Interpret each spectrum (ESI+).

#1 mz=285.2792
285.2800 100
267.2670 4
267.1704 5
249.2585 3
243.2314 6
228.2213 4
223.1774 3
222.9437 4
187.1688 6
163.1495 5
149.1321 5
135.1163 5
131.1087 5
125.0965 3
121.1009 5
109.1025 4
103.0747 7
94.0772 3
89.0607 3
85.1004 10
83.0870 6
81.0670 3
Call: The ion is C18H37O2+. Elutes at 8.1 min.

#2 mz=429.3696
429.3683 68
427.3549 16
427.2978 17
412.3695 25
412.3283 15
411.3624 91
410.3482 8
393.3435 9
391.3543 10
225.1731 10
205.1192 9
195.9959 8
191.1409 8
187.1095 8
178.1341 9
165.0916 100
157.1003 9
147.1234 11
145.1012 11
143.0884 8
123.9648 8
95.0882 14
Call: Small ions: 165.0916 C10H13O2+, 157.1003 C12H13+, 147.1234 C5H15N4O+, 145.1012 C11H13+. Elutes at 8.2 min.

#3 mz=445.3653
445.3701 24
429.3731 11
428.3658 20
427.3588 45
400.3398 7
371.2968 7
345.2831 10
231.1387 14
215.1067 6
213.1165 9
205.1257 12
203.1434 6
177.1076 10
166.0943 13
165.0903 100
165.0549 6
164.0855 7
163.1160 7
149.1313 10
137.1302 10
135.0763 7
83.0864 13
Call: C29H49O3+; most likely C29H48O3 as [M+H]+. No structure assigned. Estimated probability 0.71. Elutes at 8.2 min.
Annotated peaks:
  83.0864 C6H11+
  149.1313 C11H17+
  165.0549 C9H9O3+
  165.0903 C10H13O2+
  203.1434 C14H19O+
  215.1067 C14H15O2+
  231.1387 C15H19O2+
  427.3588 C29H47O2+ (loss of H2O)
  428.3658 C29H48O2+•
  445.3701 C29H49O3+ precursor

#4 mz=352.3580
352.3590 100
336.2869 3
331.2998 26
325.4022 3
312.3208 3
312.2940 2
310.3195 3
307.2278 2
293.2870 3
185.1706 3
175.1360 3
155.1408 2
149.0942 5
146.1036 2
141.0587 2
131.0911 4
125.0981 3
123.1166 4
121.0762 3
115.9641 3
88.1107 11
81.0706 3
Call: Small ions: 123.1166 C9H15+, 81.0706 C6H9+. Elutes at 8.2 min.

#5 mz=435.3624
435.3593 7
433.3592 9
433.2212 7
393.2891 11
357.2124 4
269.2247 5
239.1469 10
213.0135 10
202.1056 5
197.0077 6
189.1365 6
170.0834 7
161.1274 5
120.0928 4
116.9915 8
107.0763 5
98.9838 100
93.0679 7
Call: Tentatively Tris(2-ethylhexyl)phosphate, CCCCC(CC)COP(=O)(OCC(CC)CCCC)OCC(CC)CCCC (C24H51O4P, [M+H]+). A better scan would help confirm this. Estimated probability 0.52. Elutes at 8.3 min.
Structure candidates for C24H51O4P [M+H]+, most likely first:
  0.52 Tris(2-ethylhexyl)phosphate, CCCCC(CC)COP(=O)(OCC(CC)CCCC)OCC(CC)CCCC
  0.04 didodecyl hydrogen phosphate, CCCCCCCCCCCCOP(=O)(O)OCCCCCCCCCCCC
  0.44 none of these
Annotated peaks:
  98.9838 H4O4P+
  435.3593 C24H52O4P+ precursor

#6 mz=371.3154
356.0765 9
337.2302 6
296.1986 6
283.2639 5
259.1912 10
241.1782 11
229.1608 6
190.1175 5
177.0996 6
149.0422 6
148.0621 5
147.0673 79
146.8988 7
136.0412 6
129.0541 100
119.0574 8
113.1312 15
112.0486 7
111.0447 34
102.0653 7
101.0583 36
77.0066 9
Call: The ion is C22H43O4+. A better scan would help confirm this. Estimated probability 0.97. Elutes at 8.3 min.
Annotated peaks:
  111.0447 C6H7O2+
  113.1312 C8H17+
  129.0541 C6H9O3+
  241.1782 C14H25O3+ (loss of C8H18O)
  259.1912 C14H27O4+ (loss of C8H16)
  283.2639 C18H35O2+ (loss of C4H8O2)

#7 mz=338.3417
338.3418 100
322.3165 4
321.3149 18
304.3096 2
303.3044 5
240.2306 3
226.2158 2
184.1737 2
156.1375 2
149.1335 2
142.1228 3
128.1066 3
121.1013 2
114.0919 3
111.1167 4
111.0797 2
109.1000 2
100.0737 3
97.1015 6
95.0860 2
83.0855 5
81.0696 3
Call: Tentatively the lipid FA 22:1 amide (C22H43NO, [M+H]+). Estimated probability 0.50. Elutes at 8.3 min.
Annotated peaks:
  81.0696 C6H9+
  83.0855 C6H11+
  95.0860 C7H11+
  97.1015 C7H13+
  109.1000 C8H13+
  111.0797 C7H11O+
  111.1167 C8H15+
  114.0919 C6H12NO+
  121.1013 C9H13+
  128.1066 C7H14NO+
  142.1228 C8H16NO+ (loss of C14H28)
  156.1375 C9H18NO+ (loss of C13H26)
  226.2158 C14H28NO+ (loss of C8H16)
  240.2306 C15H30NO+ (loss of C7H14)
  303.3044 C22H39+ (loss of H2O + NH3)
  321.3149 C22H41O+ (loss of NH3)
  338.3418 C22H44NO+ precursor

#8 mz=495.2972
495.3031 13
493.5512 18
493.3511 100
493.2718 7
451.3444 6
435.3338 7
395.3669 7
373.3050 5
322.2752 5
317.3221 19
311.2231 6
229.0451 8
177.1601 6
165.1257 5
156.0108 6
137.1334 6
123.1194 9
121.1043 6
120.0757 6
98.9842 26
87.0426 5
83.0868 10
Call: Ion formula probably C29H45NaO3P+. This ion alone may not settle the call. Some main peaks are unassigned, so the spectrum may be mixed. Elutes at 8.4 min.

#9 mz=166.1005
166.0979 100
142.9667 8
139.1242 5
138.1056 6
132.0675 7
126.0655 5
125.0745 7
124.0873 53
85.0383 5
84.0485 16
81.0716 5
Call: Mass differences fit CO to 138.1056. Elutes at 8.4 min.

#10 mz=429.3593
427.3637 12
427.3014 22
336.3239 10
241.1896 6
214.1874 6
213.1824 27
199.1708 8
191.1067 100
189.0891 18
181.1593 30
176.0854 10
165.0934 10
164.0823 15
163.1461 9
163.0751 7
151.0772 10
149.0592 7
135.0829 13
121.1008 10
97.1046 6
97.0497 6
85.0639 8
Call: Small ions: 121.1008 C9H13+, 97.0497 C3H5N4+. Formula candidates: C25H49O5+ (score 0.17, explains 41%). Elutes at 8.4 min.

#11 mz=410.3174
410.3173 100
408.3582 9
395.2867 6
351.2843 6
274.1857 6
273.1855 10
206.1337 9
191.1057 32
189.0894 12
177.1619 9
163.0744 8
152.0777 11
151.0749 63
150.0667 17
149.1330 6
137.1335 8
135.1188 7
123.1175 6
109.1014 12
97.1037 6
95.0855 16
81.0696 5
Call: Small ions: 149.1330 C11H17+, 123.1175 C9H15+, 109.1014 C8H13+, 95.0855 C7H11+, 81.0696 C6H9+. Elutes at 8.5 min.

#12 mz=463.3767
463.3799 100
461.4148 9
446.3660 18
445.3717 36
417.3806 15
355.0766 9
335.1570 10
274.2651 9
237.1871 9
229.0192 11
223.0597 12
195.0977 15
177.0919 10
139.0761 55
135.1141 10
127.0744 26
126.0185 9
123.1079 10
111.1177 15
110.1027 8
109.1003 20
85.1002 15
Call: Ion formula probably C29H51O4+. A better scan would help confirm this. Elutes at 8.5 min.

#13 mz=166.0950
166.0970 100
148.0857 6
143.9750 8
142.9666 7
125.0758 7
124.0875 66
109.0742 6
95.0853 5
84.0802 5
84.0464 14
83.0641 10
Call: Small ions: 84.0802 C5H10N+. Elutes at 8.5 min.

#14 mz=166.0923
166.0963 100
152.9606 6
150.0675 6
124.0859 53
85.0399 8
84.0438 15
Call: No confident match or formula. Elutes at 8.5 min.

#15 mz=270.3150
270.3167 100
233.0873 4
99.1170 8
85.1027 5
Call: The ion is C18H40N+. A better scan would help confirm this. Elutes at 8.5 min.

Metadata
Source: Homo sapiens
Acquired on: maXis
Study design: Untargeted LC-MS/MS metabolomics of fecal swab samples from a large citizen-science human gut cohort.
Material: feces
Clinical group: unhealthy (not otherwise specified)
Extract: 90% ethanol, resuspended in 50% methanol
Dataset: AmericanGut3K dataset
Tags: Fecal
Accession: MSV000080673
